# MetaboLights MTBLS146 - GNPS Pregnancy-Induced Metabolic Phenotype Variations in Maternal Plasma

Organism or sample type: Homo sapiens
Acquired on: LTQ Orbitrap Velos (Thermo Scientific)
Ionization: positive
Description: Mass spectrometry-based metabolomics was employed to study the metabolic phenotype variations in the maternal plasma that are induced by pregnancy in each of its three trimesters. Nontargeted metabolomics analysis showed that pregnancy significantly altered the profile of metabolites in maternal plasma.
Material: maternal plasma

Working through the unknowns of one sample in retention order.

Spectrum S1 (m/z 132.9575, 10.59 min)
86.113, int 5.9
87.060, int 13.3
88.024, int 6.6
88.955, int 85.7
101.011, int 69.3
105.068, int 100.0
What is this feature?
Reads as inorganic or metal-containing ion. A better scan would help confirm this.

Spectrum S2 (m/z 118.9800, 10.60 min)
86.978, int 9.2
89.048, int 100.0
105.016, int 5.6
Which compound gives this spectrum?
Reads as inorganic or metal-containing ion. A better scan would help confirm this.

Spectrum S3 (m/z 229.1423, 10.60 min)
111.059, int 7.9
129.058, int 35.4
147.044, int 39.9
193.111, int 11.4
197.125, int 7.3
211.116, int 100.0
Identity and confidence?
Ion formula probably C12H21O4+. A better scan would help confirm this. Much of the strong signal is not assigned to this ion.

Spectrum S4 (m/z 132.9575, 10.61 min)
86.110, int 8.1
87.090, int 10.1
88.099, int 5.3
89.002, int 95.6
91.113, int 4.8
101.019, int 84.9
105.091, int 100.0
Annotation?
Reads as inorganic or metal-containing ion. A better scan would help confirm this.

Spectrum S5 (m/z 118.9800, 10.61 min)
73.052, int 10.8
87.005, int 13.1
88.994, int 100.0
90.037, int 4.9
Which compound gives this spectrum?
Reads as inorganic or metal-containing ion. A better scan would help confirm this.

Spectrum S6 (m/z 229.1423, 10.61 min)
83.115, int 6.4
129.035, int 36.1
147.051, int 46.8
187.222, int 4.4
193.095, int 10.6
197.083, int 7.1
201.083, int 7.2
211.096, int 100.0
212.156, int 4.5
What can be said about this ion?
Ion formula probably C12H21O4+. A better scan would help confirm this. Much of the strong signal is not assigned to this ion.

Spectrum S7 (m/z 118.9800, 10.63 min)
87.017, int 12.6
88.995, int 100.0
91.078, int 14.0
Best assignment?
Reads as inorganic or metal-containing ion. A better scan would help confirm this.

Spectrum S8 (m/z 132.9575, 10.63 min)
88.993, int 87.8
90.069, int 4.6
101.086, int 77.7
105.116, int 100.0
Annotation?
Reads as inorganic or metal-containing ion. A better scan would help confirm this.

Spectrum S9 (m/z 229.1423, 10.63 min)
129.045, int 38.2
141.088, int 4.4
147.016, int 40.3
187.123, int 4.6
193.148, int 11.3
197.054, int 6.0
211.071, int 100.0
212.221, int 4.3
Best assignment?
Ion formula probably C12H21O4+. A better scan would help confirm this. Much of the strong signal is not assigned to this ion.

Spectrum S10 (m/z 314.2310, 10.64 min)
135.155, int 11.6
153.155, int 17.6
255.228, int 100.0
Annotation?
Ion formula probably C17H32NO4+. A better scan would help confirm this. Much of the strong signal is not assigned to this ion.

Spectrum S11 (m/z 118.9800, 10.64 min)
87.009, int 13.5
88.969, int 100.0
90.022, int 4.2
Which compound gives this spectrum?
Reads as inorganic or metal-containing ion. A better scan would help confirm this.

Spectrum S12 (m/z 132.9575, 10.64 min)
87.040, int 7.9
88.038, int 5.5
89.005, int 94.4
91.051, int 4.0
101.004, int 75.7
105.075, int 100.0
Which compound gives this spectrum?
Reads as inorganic or metal-containing ion. A better scan would help confirm this.

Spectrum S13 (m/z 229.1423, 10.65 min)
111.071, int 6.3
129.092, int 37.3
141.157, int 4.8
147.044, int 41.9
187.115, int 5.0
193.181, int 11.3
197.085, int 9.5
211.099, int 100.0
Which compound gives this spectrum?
Ion formula probably C12H21O4+. A better scan would help confirm this. Much of the strong signal is not assigned to this ion.

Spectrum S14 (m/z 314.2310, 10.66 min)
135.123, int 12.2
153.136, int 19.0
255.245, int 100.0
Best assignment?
Ion formula probably C17H32NO4+. A better scan would help confirm this. Much of the strong signal is not assigned to this ion.

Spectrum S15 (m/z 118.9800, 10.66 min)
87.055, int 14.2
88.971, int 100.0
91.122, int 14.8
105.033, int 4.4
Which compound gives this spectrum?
Reads as inorganic or metal-containing ion. A better scan would help confirm this.

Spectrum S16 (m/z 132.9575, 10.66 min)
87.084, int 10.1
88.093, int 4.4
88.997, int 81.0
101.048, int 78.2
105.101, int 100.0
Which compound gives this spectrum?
Reads as inorganic or metal-containing ion. A better scan would help confirm this.
